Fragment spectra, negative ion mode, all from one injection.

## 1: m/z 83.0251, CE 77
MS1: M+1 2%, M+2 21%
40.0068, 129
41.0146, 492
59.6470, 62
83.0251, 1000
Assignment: Ion C3H3N2O-, likely [M-H]- of C3H4N2O; structure open. Confidence 0.98. tR 360 s.
Candidates for C3H4N2O [M-H]-, with the chance of each: N-cyanoacetamide, CC(=O)NC#N 0.45 | other 0.55

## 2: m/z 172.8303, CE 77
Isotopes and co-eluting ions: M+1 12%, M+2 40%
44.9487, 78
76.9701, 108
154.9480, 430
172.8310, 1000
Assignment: Likely inorganic or metal-containing ion. This scan alone may not settle the call. Confidence 0.78. tR 366 s.

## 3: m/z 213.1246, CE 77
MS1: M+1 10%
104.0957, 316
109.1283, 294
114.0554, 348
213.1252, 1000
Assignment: Ion formula probably C10H17N2O3-. Confidence 0.71. tR 362 s.
Peaks: 213.1252: precursor | 114.0554: C5H8NO2- (C5H9NO lost)
Candidates for C10H18N2O3 [M-H]-, with the chance of each: Valylproline, CC(C)C(N)C(=O)N1CCCC1C(=O)O 0.14 | 1-[2-(propan-2-ylamino)acetyl]pyrrolidine-2-carboxylic acid, CC(C)NCC(=O)N1CCCC1C(=O)O 0.03 | other 0.83

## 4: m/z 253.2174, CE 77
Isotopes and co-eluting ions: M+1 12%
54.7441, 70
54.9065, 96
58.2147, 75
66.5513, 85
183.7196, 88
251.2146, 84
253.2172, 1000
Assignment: Ion formula C16H29O2-; adduct and structure open. This scan alone may not settle the call. tR 368 s.

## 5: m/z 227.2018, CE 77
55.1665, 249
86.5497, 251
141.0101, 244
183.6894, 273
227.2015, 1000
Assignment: Ion formula C14H27O2-; adduct and structure open. This scan alone may not settle the call. Some main peaks are unassigned, so the spectrum may be mixed. The spectrum may be mixed. tR 360 s.

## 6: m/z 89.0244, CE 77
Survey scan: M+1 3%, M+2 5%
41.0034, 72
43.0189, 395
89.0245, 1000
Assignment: Ion formula C3H5O3-; adduct and structure open. Confidence 1.00. tR 362 s.
Peaks: 89.0245: precursor | 43.0189: C2H3O- (CH2O2 lost) | 41.0034: C2HO- (CH4O2 lost)

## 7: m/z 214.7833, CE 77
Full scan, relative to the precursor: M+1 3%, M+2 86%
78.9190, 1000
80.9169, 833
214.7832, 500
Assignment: Likely inorganic or metal-containing ion. This scan alone may not settle the call. Confidence 0.78. tR 367 s.

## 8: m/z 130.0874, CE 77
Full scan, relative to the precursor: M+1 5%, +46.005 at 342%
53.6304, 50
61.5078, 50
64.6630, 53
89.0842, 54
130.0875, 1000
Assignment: Ion formula probably C6H12NO2-. This scan alone may not settle the call. tR 364 s.

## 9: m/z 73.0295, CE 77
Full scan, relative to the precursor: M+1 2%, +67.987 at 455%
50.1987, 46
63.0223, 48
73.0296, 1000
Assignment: Ion formula probably C3H5O2-. This scan alone may not settle the call. tR 367 s.

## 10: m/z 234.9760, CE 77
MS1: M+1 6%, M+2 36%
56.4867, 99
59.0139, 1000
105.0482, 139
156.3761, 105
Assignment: Likely inorganic or metal-containing ion. This scan alone may not settle the call. Confidence 0.78. tR 366 s.

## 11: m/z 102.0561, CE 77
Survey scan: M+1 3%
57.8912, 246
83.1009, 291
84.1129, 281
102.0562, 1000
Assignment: Ion formula C4H8NO2-; adduct and structure open. tR 362 s.

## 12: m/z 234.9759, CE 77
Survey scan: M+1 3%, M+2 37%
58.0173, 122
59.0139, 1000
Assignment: Likely inorganic or metal-containing ion. This scan alone may not settle the call. Confidence 0.78. tR 363 s.

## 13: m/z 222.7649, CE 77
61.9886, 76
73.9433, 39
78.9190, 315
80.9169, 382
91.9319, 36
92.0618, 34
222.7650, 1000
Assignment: Likely inorganic or metal-containing ion. This scan alone may not settle the call. Confidence 0.78. tR 368 s.

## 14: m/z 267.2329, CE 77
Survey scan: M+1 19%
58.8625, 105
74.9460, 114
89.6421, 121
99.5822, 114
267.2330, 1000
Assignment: Ion formula probably C17H31O2-. This scan alone may not settle the call. tR 362 s.

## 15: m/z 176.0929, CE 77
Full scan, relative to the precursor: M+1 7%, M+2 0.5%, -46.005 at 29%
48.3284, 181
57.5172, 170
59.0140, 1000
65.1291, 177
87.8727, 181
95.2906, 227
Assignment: Ion formula C7H14NO4-; adduct and structure open. This scan alone may not settle the call. Confidence 0.96. tR 364 s.
Peaks: 59.0140: C2H3O2- (C5H11NO2 lost)

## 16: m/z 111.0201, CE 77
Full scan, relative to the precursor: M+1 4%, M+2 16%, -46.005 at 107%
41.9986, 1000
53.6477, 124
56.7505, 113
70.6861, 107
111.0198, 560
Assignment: Ion formula C4H3N2O2-; adduct and structure open. This scan alone may not settle the call. Confidence 0.98. tR 362 s.
Peaks: 111.0198: precursor | 41.9986: CNO- (C3H3NO lost)

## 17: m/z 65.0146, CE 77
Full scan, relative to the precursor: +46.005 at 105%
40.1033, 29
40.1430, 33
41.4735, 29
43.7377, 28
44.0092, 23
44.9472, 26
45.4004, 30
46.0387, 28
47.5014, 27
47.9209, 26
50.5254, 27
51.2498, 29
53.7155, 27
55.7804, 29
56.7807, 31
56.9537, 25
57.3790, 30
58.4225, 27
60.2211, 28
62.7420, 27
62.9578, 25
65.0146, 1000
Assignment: Ion formula probably C3HN2-. tR 363 s.

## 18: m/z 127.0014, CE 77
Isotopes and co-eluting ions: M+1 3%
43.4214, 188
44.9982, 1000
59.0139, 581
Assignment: Probably not a sample metabolite as such: salt cluster ion, C3H4O4Na-. Confidence 0.97. tR 363 s.

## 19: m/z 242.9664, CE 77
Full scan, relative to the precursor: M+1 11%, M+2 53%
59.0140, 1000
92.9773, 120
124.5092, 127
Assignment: Ion C9H8BrO3-, likely [M-H]- of C9H9BrO3; structure open. This scan alone may not settle the call. Confidence 0.82. tR 361 s.
Peaks: 59.0140: C2H3O2- (C7H5BrO lost)
Candidates for C9H9BrO3 [M-H]-, with the chance of each: (3-bromo-4-hydroxyphenyl)methyl acetate, CC(=O)OCc1ccc(O)c(Br)c1 0.15 | (3-bromo-2-hydroxyphenyl)methyl acetate, CC(=O)OCc1cccc(Br)c1O 0.03 | other 0.82

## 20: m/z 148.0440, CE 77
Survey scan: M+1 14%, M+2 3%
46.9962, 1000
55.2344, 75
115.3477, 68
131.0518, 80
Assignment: Tentatively Methionine, CSCCC(N)C(=O)O (C5H11NO2S, [M-H]-). This scan alone may not settle the call. Confidence 0.67. tR 361 s.
Peaks: 46.9962: CH3S- (C4H7NO2 lost)
Candidates for C5H11NO2S [M-H]-, with the chance of each: Methionine, CSCCC(N)C(=O)O 0.67 | other 0.33

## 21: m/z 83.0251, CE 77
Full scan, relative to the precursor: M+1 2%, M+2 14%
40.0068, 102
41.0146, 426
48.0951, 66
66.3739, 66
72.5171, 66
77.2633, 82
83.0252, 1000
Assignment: Ion C3H3N2O-, likely [M-H]- of C3H4N2O; structure open. Confidence 0.98. tR 364 s.
Candidates for C3H4N2O [M-H]-, with the chance of each: N-cyanoacetamide, CC(=O)NC#N 0.45 | other 0.55

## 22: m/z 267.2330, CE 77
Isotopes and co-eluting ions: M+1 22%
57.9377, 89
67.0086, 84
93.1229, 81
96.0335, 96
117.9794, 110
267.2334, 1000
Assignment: Ion formula probably C17H31O2-. tR 366 s.

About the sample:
Instrument: Thermo Orbitrap Exploris 240
Run type: pooled QC
This injection: material: Bacterial cells
Study: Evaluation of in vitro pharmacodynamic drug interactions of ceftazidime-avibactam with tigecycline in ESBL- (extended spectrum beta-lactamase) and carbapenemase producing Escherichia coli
